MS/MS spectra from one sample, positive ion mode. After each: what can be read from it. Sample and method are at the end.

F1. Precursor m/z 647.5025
350.2332   999 <C18H33NNaO4+>;
320.2782   540;
318.2404   349;
250.1397   247;
393.2855   201;
547.4750   178;
491.4209   170 <C28H56N2NaO3+>;
280.1574   162 <C15H22NO4+>;
194.0903   162;
233.1220   136 <C17H15N+•>;
220.1356   124 <C13H18NO2+>;
352.2950   87;
333.2489   63;
319.2348   50
Assignment: Ion C36H68N2NaO6+, likely [M+Na]+ of C36H68N2O6; structure open. This scan alone may not settle the call. RT 26.2 min.

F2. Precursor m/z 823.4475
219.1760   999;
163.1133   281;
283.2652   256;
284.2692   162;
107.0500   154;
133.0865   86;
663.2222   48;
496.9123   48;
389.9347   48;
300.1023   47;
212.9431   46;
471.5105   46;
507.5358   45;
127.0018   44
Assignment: Low-mass fragments fit 163.1133 C11H15O+, 107.0500 C7H7O+. RT 26.2 min.

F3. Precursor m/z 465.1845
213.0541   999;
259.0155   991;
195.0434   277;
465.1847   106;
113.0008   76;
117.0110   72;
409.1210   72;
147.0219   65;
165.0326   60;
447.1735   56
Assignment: Ranked ion formulas (unconfirmed): C20H35O8P2+ (score 0.71, explains 100%). Top candidate: [M+H]+ of C20H34O8P2. If C20H35O8P2+: assigned ions: 447.1735 C20H33O7P2+, 409.1210 C16H27O8P2+, 259.0155 C6H13O7P2+, 195.0434 C6H12O5P+, 165.0326 C5H10O4P+, 147.0219 C5H8O3P+, 113.0008 CH6O4P+. RT 26.2 min.

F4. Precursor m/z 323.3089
123.1179   999 <C9H15+>;
109.1021   955 <C8H13+>;
305.2858   746;
95.0863   626 <C7H11+>;
137.1333   450 <C10H17+>;
97.1024   339 <C7H13+>;
287.2745   314;
121.1028   311 <C9H13+>;
177.1653   277 <C13H21+>;
151.1491   274 <C11H19+>;
135.1177   273 <C10H15+>;
111.0820   262 <C7H11O+>;
305.2502   254;
107.0864   230 <C8H11+>
Assignment: Best ion formula, uncertain: C20H39N2O+. RT 26.3 min.

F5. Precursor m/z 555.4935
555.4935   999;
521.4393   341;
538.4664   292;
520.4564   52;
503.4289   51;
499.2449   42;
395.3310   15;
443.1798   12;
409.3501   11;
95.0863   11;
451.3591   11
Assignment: Best ion formula, uncertain: C36H63N2O2+. Another ion of the same compound would help confirm this. RT 26.3 min.

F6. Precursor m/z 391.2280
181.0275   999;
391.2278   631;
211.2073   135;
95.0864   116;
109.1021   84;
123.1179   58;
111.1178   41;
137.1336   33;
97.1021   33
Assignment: Ranked ion formulas (unconfirmed): C19H36O6P+ (score 0.65, explains 86%); C24H32NaO3+ (score 0.15, explains 86%). Top candidate: [M+H]+ of C19H35O6P. If C19H36O6P+: fragments: 211.2073 C14H27O+, 181.0275 C5H10O5P+, 123.1179 C9H15+, 111.1178 C8H15+, 109.1021 C8H13+, 95.0864 C7H11+. RT 26.4 min.

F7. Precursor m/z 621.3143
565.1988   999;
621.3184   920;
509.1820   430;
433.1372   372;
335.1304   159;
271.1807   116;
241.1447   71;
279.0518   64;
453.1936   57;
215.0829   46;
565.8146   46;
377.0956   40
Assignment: Composition C33H51O7P2+; not identified further. This scan alone may not settle the call. RT 26.7 min.

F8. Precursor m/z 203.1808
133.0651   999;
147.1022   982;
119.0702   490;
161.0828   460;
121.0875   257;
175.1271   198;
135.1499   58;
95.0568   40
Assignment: Composition C15H23+; not identified further. This scan alone may not settle the call. Much of the strong signal is not assigned to this ion. RT 26.9 min.

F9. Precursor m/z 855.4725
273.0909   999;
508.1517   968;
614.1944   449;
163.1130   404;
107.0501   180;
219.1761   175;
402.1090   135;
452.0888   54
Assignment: Low-mass fragments fit 163.1130 C11H15O+, 107.0501 C7H7O+. RT 26.9 min.

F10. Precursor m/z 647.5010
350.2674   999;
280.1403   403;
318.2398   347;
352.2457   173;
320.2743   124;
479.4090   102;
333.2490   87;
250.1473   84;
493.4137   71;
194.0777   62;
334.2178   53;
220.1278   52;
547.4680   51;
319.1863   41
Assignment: Best ion formula, uncertain: C36H68N2NaO6+. This scan alone may not settle the call. RT 27.4 min.

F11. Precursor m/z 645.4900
249.1356   999 <C11H21O6+>;
220.1326   325 <C11H19NNaO2+>;
206.1169   275 <C10H17NNaO2+>;
645.4877   243 <C36H66N2NaO6+ (precursor)>;
278.1386   201 <C13H21NNaO4+>;
348.2173   142 <C18H31NNaO4+>;
318.2429   135 <C18H33NNaO2+>;
248.1279   130 <C12H19NNaO3+>;
320.2585   128 <C18H35NNaO2+>;
391.2601   125 <C20H36N2NaO4+>;
194.1167   86 <C9H17NNaO2+>;
545.3966   76 <C30H54N2NaO5+>;
283.2653   74 <C18H35O2+>;
165.1139   64 <C7H17O4+>
Assignment: Ion C36H66N2NaO6+, likely [M+Na]+ of C36H66N2O6; structure open. RT 27.5 min.

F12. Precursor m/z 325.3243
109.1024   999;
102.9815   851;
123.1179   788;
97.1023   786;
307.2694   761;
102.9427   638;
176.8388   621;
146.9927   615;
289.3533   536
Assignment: Best ion formula, uncertain: C20H41N2O+. RT 27.8 min.

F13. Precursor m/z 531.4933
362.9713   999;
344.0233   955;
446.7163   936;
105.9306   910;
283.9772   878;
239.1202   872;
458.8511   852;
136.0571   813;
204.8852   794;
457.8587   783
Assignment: Best ion formula, uncertain: C34H63N2O2+. This scan alone may not settle the call. RT 27.8 min.

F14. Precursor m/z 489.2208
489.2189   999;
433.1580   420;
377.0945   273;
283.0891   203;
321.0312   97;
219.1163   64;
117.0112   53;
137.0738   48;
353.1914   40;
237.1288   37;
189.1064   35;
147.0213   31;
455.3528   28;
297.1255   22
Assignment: Mass differences fit C4H8 to 433.1580. RT 27.9 min.

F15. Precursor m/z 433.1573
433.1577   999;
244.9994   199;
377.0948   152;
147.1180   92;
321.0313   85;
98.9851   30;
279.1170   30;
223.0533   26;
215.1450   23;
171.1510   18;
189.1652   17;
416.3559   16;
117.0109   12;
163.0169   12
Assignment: Mass differences fit C4H8 to 377.0948. Low-mass fragments fit 171.1510 C9H19N2O+, 147.1180 C11H15+. RT 28.2 min.

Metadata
Sample origin: Mus musculus
Acquired on: LTQ Orbitrap Velos
Study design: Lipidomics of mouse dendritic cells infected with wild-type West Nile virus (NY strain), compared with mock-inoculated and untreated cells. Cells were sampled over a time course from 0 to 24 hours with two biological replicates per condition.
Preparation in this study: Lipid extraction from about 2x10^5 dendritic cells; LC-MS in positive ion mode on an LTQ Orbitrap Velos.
Run details: treatment: untreated; method: lipidomics, positive mode, LTQ Orbitrap Velos; material: dendritic cells; time: 0 h
Study: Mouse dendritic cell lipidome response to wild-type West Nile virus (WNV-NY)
